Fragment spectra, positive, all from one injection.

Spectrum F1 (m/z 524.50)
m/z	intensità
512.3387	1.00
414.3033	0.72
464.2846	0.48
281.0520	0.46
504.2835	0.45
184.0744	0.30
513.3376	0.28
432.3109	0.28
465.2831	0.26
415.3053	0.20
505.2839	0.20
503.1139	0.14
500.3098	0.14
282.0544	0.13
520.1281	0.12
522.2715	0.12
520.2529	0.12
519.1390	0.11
Likely siloxane background ion. This scan alone may not settle the call. Estimated probability 0.93. Elutes at 13.2 min.

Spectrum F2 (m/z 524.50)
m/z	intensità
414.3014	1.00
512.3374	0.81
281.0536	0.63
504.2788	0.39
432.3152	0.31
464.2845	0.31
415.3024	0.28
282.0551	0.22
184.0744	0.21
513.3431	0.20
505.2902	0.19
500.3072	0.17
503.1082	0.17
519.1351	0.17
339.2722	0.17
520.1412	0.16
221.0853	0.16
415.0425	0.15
Likely siloxane background ion. This scan alone may not settle the call. Estimated probability 0.93. Elutes at 13.3 min.

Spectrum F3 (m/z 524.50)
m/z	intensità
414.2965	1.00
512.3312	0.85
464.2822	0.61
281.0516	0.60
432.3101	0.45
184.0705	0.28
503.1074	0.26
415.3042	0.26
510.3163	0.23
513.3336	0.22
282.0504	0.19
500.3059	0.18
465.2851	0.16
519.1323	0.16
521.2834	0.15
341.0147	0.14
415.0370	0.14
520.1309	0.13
Likely siloxane background ion. This scan alone may not settle the call. Estimated probability 0.93. Elutes at 13.2 min.

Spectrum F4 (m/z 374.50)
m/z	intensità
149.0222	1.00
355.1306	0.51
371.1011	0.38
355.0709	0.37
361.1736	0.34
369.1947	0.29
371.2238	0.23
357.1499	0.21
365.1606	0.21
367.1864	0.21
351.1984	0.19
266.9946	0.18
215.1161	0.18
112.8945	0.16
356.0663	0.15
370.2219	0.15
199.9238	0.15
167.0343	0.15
Likely siloxane background ion. This scan alone may not settle the call. Estimated probability 0.93. Elutes at 13.2 min.

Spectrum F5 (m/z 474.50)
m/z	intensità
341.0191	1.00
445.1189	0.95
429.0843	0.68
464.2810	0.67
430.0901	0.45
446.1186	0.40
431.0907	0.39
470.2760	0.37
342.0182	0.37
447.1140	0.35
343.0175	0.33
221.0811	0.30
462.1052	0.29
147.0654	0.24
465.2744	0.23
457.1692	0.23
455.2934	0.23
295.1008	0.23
Likely siloxane background ion. This scan alone may not settle the call. Estimated probability 0.93. Elutes at 13.3 min.

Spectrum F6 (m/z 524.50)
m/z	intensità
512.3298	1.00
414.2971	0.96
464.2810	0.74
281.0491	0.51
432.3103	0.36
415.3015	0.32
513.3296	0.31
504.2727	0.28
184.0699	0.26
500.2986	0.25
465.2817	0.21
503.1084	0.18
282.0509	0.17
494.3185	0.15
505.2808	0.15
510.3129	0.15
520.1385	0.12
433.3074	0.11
Likely siloxane background ion. This scan alone may not settle the call. Estimated probability 0.93. Elutes at 13.2 min.

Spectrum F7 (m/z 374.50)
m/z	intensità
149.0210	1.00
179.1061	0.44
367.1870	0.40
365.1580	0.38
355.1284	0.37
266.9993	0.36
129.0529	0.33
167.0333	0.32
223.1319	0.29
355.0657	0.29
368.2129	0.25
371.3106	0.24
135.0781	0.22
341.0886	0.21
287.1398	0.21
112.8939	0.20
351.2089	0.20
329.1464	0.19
Likely siloxane background ion. This scan alone may not settle the call. Estimated probability 0.93. Elutes at 13.3 min.

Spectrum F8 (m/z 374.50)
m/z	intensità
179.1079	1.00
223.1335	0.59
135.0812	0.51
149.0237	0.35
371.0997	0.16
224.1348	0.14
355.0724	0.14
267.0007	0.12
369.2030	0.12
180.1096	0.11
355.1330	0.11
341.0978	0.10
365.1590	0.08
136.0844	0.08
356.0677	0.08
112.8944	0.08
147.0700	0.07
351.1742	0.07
Likely siloxane background ion. This scan alone may not settle the call. Estimated probability 0.93. Elutes at 13.3 min.

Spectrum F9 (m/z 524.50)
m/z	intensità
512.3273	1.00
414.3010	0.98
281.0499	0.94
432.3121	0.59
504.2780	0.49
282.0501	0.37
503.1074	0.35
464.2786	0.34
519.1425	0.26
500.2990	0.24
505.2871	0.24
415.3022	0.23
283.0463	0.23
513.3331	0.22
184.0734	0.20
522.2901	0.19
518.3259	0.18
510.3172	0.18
Likely siloxane background ion. This scan alone may not settle the call. Estimated probability 0.93. Elutes at 13.3 min.

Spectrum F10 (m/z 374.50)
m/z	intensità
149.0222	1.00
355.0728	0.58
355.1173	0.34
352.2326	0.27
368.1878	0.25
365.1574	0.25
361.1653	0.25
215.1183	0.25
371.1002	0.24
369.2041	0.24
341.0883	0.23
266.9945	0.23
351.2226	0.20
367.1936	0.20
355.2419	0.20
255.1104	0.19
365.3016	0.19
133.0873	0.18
Likely siloxane background ion. This scan alone may not settle the call. Estimated probability 0.93. Elutes at 13.3 min.

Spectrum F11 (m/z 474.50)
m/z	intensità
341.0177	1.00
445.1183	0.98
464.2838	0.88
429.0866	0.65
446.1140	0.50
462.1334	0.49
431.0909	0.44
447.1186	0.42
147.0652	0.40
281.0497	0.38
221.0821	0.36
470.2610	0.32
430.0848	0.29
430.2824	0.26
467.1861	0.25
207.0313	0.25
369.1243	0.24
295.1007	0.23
Likely siloxane background ion. This scan alone may not settle the call. Estimated probability 0.93. Elutes at 13.3 min.

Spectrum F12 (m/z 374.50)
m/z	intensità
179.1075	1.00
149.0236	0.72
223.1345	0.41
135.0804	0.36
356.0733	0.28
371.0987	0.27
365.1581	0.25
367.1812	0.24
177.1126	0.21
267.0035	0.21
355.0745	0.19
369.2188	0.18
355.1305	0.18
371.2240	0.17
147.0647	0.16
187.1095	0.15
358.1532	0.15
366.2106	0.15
Likely siloxane background ion. This scan alone may not settle the call. Estimated probability 0.93. Elutes at 13.3 min.

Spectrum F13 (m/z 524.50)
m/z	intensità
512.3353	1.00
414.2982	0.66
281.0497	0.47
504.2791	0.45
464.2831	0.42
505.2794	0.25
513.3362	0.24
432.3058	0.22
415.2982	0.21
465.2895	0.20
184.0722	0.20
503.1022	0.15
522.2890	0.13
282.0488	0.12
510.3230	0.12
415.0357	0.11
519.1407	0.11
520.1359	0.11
Likely siloxane background ion. This scan alone may not settle the call. Estimated probability 0.93. Elutes at 13.2 min.

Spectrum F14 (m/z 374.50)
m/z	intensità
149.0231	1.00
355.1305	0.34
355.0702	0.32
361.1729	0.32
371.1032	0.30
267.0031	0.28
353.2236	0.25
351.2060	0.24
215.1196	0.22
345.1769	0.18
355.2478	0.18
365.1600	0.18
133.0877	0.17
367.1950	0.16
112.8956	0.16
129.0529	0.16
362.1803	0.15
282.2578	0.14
Likely siloxane background ion. This scan alone may not settle the call. Estimated probability 0.93. Elutes at 13.2 min.

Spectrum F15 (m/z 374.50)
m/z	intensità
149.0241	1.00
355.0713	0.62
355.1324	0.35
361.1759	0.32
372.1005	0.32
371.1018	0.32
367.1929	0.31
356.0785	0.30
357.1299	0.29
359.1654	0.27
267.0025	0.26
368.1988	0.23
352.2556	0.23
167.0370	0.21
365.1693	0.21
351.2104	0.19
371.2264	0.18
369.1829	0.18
Likely siloxane background ion. This scan alone may not settle the call. Estimated probability 0.93. Elutes at 13.2 min.

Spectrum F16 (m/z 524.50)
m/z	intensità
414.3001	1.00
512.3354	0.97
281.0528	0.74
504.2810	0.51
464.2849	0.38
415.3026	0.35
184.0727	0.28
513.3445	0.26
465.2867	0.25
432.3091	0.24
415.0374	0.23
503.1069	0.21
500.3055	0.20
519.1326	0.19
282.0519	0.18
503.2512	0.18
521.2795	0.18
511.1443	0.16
Likely siloxane background ion. This scan alone may not settle the call. Estimated probability 0.93. Elutes at 13.3 min.

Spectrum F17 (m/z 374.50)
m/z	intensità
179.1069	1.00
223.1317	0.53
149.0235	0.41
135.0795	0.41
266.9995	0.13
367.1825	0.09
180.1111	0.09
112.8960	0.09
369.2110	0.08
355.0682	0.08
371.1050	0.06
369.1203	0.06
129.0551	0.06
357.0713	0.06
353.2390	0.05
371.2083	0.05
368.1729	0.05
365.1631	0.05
Likely siloxane background ion. This scan alone may not settle the call. Estimated probability 0.93. Elutes at 13.3 min.

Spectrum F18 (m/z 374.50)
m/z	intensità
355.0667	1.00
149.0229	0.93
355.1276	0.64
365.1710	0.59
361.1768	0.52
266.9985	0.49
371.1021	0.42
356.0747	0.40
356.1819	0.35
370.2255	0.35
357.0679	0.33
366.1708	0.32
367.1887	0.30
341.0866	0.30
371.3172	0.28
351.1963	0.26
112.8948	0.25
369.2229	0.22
Likely siloxane background ion. This scan alone may not settle the call. Estimated probability 0.93. Elutes at 13.2 min.

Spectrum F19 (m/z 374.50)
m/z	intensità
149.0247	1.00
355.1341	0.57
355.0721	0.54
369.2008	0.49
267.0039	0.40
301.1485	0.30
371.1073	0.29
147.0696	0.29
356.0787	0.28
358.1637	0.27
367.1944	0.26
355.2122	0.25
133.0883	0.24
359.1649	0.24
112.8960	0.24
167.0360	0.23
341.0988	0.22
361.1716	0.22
Likely siloxane background ion. This scan alone may not settle the call. Estimated probability 0.93. Elutes at 13.2 min.

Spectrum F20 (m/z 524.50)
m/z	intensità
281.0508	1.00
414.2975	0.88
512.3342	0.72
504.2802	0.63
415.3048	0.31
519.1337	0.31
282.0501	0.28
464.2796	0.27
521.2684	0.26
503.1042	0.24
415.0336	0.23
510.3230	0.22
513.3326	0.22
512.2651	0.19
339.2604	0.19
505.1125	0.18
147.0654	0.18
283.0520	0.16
Likely siloxane background ion. This scan alone may not settle the call. Estimated probability 0.93. Elutes at 13.3 min.

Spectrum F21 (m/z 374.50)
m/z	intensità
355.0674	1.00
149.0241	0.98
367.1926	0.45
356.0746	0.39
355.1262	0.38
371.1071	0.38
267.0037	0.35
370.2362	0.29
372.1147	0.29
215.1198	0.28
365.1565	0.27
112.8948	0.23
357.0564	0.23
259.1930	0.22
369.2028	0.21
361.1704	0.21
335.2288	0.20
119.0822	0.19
Likely siloxane background ion. This scan alone may not settle the call. Estimated probability 0.93. Elutes at 13.2 min.

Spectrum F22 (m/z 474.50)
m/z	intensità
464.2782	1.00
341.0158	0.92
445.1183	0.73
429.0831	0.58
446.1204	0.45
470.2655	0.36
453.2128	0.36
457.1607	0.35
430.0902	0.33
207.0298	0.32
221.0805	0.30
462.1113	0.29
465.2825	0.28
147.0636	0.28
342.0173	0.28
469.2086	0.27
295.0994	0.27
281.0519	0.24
Likely siloxane background ion. This scan alone may not settle the call. Estimated probability 0.93. Elutes at 13.3 min.

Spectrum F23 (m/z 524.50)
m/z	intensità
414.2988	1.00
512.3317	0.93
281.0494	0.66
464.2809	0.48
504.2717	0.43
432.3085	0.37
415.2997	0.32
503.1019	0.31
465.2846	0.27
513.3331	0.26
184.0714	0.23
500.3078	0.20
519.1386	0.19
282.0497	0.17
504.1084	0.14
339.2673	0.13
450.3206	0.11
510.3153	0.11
Likely siloxane background ion. This scan alone may not settle the call. Estimated probability 0.93. Elutes at 13.2 min.

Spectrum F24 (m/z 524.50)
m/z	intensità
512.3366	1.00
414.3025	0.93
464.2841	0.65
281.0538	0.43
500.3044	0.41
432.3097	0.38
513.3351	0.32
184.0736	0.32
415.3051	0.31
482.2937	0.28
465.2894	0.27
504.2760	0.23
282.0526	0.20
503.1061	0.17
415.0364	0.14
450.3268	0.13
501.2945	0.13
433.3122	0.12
Likely siloxane background ion. This scan alone may not settle the call. Estimated probability 0.93. Elutes at 13.2 min.

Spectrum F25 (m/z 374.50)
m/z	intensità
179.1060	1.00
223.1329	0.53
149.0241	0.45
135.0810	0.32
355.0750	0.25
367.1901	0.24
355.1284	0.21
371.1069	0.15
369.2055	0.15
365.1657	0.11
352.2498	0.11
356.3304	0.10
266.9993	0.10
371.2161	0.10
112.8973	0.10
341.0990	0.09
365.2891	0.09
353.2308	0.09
Likely siloxane background ion. This scan alone may not settle the call. Estimated probability 0.93. Elutes at 13.3 min.

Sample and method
Organism: Homo sapiens
Mass spectrometer: TripleTOF 5600+
Study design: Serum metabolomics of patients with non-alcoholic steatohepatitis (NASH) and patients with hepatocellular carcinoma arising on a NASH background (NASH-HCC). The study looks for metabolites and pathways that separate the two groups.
Clinical group: NASH with hepatocellular carcinoma
Method: SWATH positive mode
Material: serum
Project: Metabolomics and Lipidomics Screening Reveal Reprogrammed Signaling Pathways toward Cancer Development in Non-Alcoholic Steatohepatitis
